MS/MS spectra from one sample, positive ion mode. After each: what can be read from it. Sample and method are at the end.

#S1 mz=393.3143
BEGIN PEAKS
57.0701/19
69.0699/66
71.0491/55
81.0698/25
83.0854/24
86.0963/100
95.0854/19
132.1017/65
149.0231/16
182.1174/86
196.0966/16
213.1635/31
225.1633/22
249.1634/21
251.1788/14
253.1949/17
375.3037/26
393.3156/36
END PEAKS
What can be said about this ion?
Precursor loses H2O to 375.3037. Low-mass fragments fit 132.1017 C6H14NO2+, 95.0854 C7H11+, 86.0963 C5H12N+, 83.0854 C6H11+, 81.0698 C6H9+, 71.0491 C4H7O+, 69.0699 C5H9+, 57.0701 C4H9+. Commonly read as 86.0963 (leucine or isoleucine immonium), though other structures fit. No confident formula. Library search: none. Observed at 481 s.

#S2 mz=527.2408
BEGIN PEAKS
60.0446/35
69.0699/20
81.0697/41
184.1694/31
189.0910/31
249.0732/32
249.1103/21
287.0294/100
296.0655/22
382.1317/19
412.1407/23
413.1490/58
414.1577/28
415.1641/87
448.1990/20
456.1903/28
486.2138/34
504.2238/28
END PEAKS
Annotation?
Low-mass fragments fit 81.0697 C6H9+, 69.0699 C5H9+, 60.0446 C2H6NO+. Tentative formulas, best first: C25H39N2O8S+ (87% of fragment height). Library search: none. Observed at 482 s.

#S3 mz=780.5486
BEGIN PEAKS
57.0701/3
60.0809/2
67.0542/3
71.0728/2
71.0855/2
81.0698/4 = C6H9+
86.0963/29 = C5H12N+
95.0854/4 = C7H11+
109.1010/2
124.9996/5 = C2H6O4P+
146.9815/43
184.0730/100 = C5H15NO4P+
185.0767/3
575.5018/4 = C37H67O4+
597.4840/12 = C32H70O7P+
598.4869/3
721.4752/8
780.5493/10 = precursor
END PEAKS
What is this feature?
Tentatively the lipid PC 36:5 (C44H78NO8P, [M+H]+). Observed at 482 s.

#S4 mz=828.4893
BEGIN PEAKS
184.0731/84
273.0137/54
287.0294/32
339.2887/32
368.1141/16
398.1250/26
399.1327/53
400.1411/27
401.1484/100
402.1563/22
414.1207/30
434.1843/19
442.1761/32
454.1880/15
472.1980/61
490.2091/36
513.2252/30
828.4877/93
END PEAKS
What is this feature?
No confident formula. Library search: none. Observed at 483 s.

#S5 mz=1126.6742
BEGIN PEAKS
86.0962/61 = C5H12N+
100.1118/34 = C6H14N+
128.1067/85 = C7H14NO+
156.1016/99 = C8H14NO2+
166.0859/100 = C9H12NO2+
171.1123/7 = C8H15N2O2+
185.1280/8 = C9H17N2O2+
211.1436/10 = C11H19N2O2+
224.1640/23 = C13H22NO2+
226.1068/7 = C11H16NO4+
257.1490/13 = C12H21N2O4+
298.2117/50 = C15H28N3O3+
309.1802/7 = C16H25N2O4+
384.2482/51 = C19H34N3O5+
493.3009/11
596.4004/10
606.3846/17
1126.6737/11 = precursor
END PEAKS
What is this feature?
[M+H]+ of C57H91N9O14; a weak lead is SDZ 90-215, CCC(C)C1C(=O)N(C)C(C(C)CC)C(=O)NCC(=O)N(C)C(C(C)C)C(=O)NC(Cc2ccc(OC)cc2)C(=O)OC(C)C(=O)N2CCCCC2C(=O)N(C)C(C(C)C)C(=O)NC(C(C)C)C(=O)N(C)C(CC(=O)O)C(=O)N1C or something close to it. Observed at 483 s.
Ranked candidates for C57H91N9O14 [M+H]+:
SDZ 90-215, CCC(C)C1C(=O)N(C)C(C(C)CC)C(=O)NCC(=O)N(C)C(C(C)C)C(=O)NC(Cc2ccc(OC)cc2)C(=O)OC(C)C(=O)N2CCCCC2C(=O)N(C)C(C(C)C)C(=O)NC(C(C)C)C(=O)N(C)C(CC(=O)O)C(=O)N1C: 39%
not listed: 61%

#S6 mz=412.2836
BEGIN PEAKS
69.0698/11 = C5H9+
95.0854/6 = C7H11+
143.0854/8 = C11H11+
170.1173/17 = C9H16NO2+
182.1173/64 = C10H16NO2+
196.0964/11 = C10H14NO3+
196.1331/7 = C11H18NO2+
213.1634/12 = C16H21+
214.1070/100
215.1103/8
217.1946/8 = C16H25+
225.1635/9 = C17H21+
231.1739/9 = C16H23O+
353.2831/9 = C25H37O+
384.2891/8 = C25H38NO2+
394.2732/23 = C26H36NO2+
395.2863/6
412.2837/57 = precursor
END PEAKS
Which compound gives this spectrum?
Ion formula C26H38NO3+; adduct and structure open. Observed at 483 s.

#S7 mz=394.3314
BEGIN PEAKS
67.0543/4 = C5H7+
69.0699/11 = C5H9+
81.0698/8 = C6H9+
83.0854/4
86.0963/100 = C5H12N+
87.0996/3
95.0854/7 = C7H11+
109.1011/5 = C8H13+
123.1167/3
132.1017/77 = C6H14NO2+
133.1056/3
143.0854/3
170.1172/3
182.1174/19 = C10H16NO2+
213.1634/6 = C16H21+
225.1635/5
348.3257/6 = C23H42NO+
394.3268/4 = precursor
END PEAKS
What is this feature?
Tentatively the lipid FA 18:2 amide of leucine (C24H43NO3, [M+H]+). Observed at 483 s.

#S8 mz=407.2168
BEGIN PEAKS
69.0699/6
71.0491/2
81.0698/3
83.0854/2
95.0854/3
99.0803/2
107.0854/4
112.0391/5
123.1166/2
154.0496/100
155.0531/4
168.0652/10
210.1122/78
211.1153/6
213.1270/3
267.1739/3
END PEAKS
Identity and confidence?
Tentative formulas, best first: C21H31N2O6+ (89% of fragment height). Under C21H31N2O6+: fragment formulas: 210.1122 C11H16NO3+, 168.0652 C8H10NO3+, 154.0496 C7H8NO3+, 112.0391 C5H6NO2+, 69.0699 C5H9+. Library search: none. Observed at 484 s.

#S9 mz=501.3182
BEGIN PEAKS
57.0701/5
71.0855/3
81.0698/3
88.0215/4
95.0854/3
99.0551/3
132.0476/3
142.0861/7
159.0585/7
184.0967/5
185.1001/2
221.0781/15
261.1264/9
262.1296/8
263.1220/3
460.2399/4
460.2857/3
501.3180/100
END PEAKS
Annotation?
Ion formula probably C28H46NaO6+. Another ion of the same compound would help confirm this. Observed at 484 s.

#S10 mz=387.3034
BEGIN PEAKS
57.0701/11 = C4H9+
71.0855/11 = C5H11+
72.0443/20 = C3H6NO+
78.0371/15 = C2H8NS+
85.1011/7 = C6H13+
95.0854/12 = C7H11+
102.0371/25 = C4H8NS+
114.0371/9 = C5H8NS+
131.0636/19 = C5H11N2S+
132.0476/22 = C5H10NOS+
149.0741/100 = C5H13N2OS+
170.1173/8 = C9H16NO2+
214.1071/16
239.2366/19 = C16H31O+
268.2632/9 = C17H34NO+
310.2736/80 = C19H36NO2+
311.2768/9
387.3058/44 = precursor
END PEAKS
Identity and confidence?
Ion C21H43N2O2S+, likely [M+H]+ of C21H42N2O2S; structure open. Observed at 485 s.
Ranked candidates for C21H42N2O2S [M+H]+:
CCCCCCCCCCCCCCCC(=O)NCCC(=O)NCCS (in silico): 14%
not listed: 86%

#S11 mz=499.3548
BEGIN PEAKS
57.0701/9 = C4H9+
71.0855/8 = C5H11+
81.0698/5 = C6H9+
83.0854/5 = C6H11+
85.1011/5 = C6H13+
88.0214/11 = C3H6NS+
95.0854/8 = C7H11+
99.0552/8 = C4H7N2O+
109.1011/4 = C8H13+
114.0371/6 = C5H8NS+
132.0476/10 = C5H10NOS+
142.0861/17 = C7H12NO2+
159.0585/20 = C6H11N2OS+
175.0533/4
184.0966/15 = C9H14NO3+
243.1159/7
261.1265/37
499.3560/100 = precursor
END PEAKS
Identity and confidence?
Ion formula probably C27H51N2O4S+. Observed at 486 s.

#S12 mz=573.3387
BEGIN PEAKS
67.0543/1 = C5H7+
69.0699/1 = C5H9+
81.0698/1 = C6H9+
95.0854/1 = C7H11+
109.1012/1 = C8H13+
123.1168/1 = C9H15+
163.0363/2 = C7H8NaO3+
219.0625/14 = C10H12NaO4+
220.0660/1
230.9731/1
260.0673/1
260.9840/1
287.0352/1
317.0459/2
377.2654/6 = C21H38NaO4+
378.2675/1
493.1294/1
573.3386/100 = precursor
END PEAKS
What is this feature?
Ion C31H50NaO8+, likely [M+Na]+ of C31H50O8; structure open. Observed at 486 s.

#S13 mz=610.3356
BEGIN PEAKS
81.0698/16 = C6H9+
95.0854/27 = C7H11+
105.0698/18 = C8H9+
107.0854/19 = C8H11+
109.1011/25 = C8H13+
119.0854/25 = C9H11+
121.1011/31
123.1167/31 = C9H15+
147.1166/19 = C11H15+
161.1322/29 = C12H17+
172.0966/58 = C8H14NO3+
187.1480/17 = C14H19+
194.1175/12 = C11H16NO2+
200.1644/37 = C11H22NO2+
217.1948/73 = C16H25+
245.1897/100 = C17H25O+
465.1311/18
466.1343/18
END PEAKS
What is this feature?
Ion formula probably C35H48NO8+. The call may need more than this one scan. Observed at 487 s.

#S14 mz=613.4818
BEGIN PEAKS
67.0543/16 = C5H7+
81.0698/34 = C6H9+
93.0698/12 = C7H9+
95.0854/21 = C7H11+
102.0912/38
107.0854/9 = C8H11+
109.1011/11 = C8H13+
121.1010/10
123.1166/40 = C9H15+
133.1010/9 = C10H13+
145.0493/12 = C6H9O4+
147.1167/9 = C11H15+
161.1322/9 = C12H17+
311.2939/45 = C20H39O2+
312.2971/15
368.3515/100
369.3548/40
613.4889/44 = precursor
END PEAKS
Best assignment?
Ion formula probably C39H65O5+. This scan alone may not settle the call. Observed at 488 s.

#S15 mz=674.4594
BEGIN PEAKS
83.0491/12 = C5H7O+
107.0490/9 = C7H7O+ hydroxybenzyl
138.0912/11
149.0596/11 = C9H9O2+
163.1114/24 = C11H15O+
184.0731/9
219.1741/14 = C15H23O+ from *Cc1cc(C(C)(C)C)c(O)c(C(C)(C)C)c1
267.1225/100 = C14H19O5+
268.1257/8
323.1848/92 = C18H27O5+
324.1882/10
415.1746/34
433.1851/20 = C23H29O8+
471.2366/26
489.2477/21 = C27H37O8+
512.4294/9 = C30H58NO5+
527.2997/30
545.3104/8 = C31H45O8+
END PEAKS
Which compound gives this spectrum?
Likely CC(C)(C)c1cc(CCC(=O)OCC(CO)(CO)COC(=O)CCc2cc(C(C)(C)C)c(O)c(C(C)(C)C)c2)cc(C(C)(C)C)c1O (C39H60O8, [M+NH4]+). Observed at 489 s.
Ranked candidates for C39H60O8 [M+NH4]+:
CC(C)(C)c1cc(CCC(=O)OCC(CO)(CO)COC(=O)CCc2cc(C(C)(C)C)c(O)c(C(C)(C)C)c2)cc(C(C)(C)C)c1O: 75%
not listed: 25%

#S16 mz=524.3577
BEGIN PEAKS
81.0698/3
97.0647/4
99.0440/9 = C5H7O2+
109.0283/5 = C6H5O2+
121.0283/42 = C7H5O2+
123.0439/8 = C7H7O2+
125.0596/7 = C7H9O2+
131.0702/6 = C6H11O3+
135.0440/5 = C8H7O2+
139.0389/14 = C7H7O3+
149.0596/5 = C9H9O2+
151.0388/8 = C8H7O3+
153.0544/100 = C8H9O3+
154.0577/5
170.1537/12 = C10H20NO+
177.0544/21 = C10H9O3+
183.0650/4 = C9H11O4+
195.0650/10 = C10H11O4+
END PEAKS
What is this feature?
Ion C29H50NO7+, likely [M+NH4]+ of C29H46O7; structure open. Observed at 490 s.

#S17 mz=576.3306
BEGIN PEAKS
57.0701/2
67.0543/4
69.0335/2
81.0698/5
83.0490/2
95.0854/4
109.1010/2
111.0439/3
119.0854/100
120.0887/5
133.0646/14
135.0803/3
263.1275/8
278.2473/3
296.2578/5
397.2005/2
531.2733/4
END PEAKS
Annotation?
Tentative formulas, best first: C35H46NO6+ (95% of fragment height). Under C35H46NO6+: peaks explained: 531.2733 C33H39O6+, 296.2578 C18H34NO2+, 263.1275 C15H19O4+, 133.0646 C9H9O+, 119.0854 C9H11+, 95.0854 C7H11+, 81.0698 C6H9+. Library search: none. Observed at 490 s.

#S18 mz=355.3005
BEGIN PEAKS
69.0699/14 = C5H9+
72.0807/27
81.0698/43 = C6H9+
93.0698/16 = C7H9+
95.0854/45 = C7H11+
107.0854/24 = C8H11+
109.1010/30 = C8H13+
118.0860/21
119.0854/14 = C9H11+
121.1010/24
123.1166/23 = C9H15+
133.1009/14 = C10H13+
135.1166/18 = C10H15+
147.1166/15 = C11H15+
149.1322/19 = C11H17+
161.1322/15 = C12H17+
214.1071/33
355.2988/100 = precursor
END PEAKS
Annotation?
Ion formula probably C25H39O+. This scan alone may not settle the call. Observed at 491 s.

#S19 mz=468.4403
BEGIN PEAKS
57.0702/4 = C4H9+
62.0602/17 = C2H8NO+
81.0698/3 = C6H9+
83.0854/2
84.0807/3 = C5H10N+
85.0647/7 = C5H9O+
102.0912/18 = C5H12NO+
123.1167/5 = C9H15+
128.1068/2
184.1694/1
188.0703/2
311.2938/43 = C20H39O2+
312.2971/5
328.3204/11 = C20H42NO2+
329.3229/2
368.3515/68 = C23H46NO2+
369.3546/10
468.4402/100 = precursor
END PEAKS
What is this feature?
[M+H]+ of C29H57NO3; probably CCCCCCCCCCCCCCCCCC(=O)OCCN1C(C)(C)CC(O)CC1(C)C or a near isomer. Observed at 491 s.
Ranked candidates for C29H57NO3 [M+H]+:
CCCCCCCCCCCCCCCCCC(=O)OCCN1C(C)(C)CC(O)CC1(C)C: 71%
not listed: 29%

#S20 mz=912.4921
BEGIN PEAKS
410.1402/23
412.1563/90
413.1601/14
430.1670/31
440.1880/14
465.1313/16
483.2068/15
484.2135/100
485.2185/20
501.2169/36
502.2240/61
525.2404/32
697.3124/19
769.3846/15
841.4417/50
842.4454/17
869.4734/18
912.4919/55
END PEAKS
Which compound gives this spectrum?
No confident formula. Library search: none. Observed at 491 s.

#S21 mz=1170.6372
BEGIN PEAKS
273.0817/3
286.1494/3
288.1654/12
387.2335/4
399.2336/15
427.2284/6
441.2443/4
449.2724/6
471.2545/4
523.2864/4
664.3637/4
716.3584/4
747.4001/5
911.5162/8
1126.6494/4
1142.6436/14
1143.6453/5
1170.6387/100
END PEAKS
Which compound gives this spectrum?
Precursor loses CO to 1142.6436, CO2 to 1126.6494. No confident formula. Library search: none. Observed at 492 s.

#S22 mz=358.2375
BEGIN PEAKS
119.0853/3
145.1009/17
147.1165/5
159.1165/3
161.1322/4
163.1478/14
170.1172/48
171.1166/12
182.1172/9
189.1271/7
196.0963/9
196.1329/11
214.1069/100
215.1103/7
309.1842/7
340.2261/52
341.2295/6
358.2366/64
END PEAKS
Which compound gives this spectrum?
Precursor loses H2O to 340.2261. Low-mass fragments fit 171.1166 C13H15+, 170.1172 C9H16NO2+, 163.1478 C12H19+, 145.1009 C11H13+. No confident formula. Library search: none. Observed at 493 s.

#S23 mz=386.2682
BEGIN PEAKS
95.0854/6 = C7H11+
119.0853/5 = C9H11+
170.1172/50 = C9H16NO2+
173.1322/32 = C13H17+
175.1478/11 = C13H19+
182.1173/8 = C10H16NO2+
189.1634/6 = C14H21+
191.1791/18 = C14H23+
196.0963/11 = C10H14NO3+
196.1329/26 = C11H18NO2+
199.1478/9 = C15H19+
214.1070/100
215.1105/5
311.1869/5
358.2733/5 = C23H36NO2+
368.2575/58 = C24H34NO2+
369.2610/9
386.2678/86 = precursor
END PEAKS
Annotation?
Ion C24H36NO3+, likely [M+H]+ of C24H35NO3; structure open. Observed at 495 s.

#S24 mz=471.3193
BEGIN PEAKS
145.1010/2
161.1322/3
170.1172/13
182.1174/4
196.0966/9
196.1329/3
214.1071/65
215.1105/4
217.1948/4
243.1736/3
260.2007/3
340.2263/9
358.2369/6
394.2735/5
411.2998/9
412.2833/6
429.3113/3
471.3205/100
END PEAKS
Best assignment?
Low-mass fragments fit 170.1172 C9H16NO2+. Tentative formulas, best first: C28H43N2O4+ (96% of fragment height). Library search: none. Observed at 496 s.

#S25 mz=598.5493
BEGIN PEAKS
67.0542/2
72.0807/4
81.0698/3
95.0854/2
98.0599/3
182.1537/6 = C11H20NO+
200.1642/100 = C11H22NO2+
201.1677/5
382.3669/8 = C24H48NO2+
598.5504/82 = precursor
END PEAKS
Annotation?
Ion formula probably C35H72N3O4+. Observed at 496 s.

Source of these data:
Organism: Alternaria
Instrument: Q Exactive
Extract: ethyl acetate
Material: fungal culture extract
Time: 3 weeks
Method: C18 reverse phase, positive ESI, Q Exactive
Title: Chemical and Genetic Fungal Diversity
Repository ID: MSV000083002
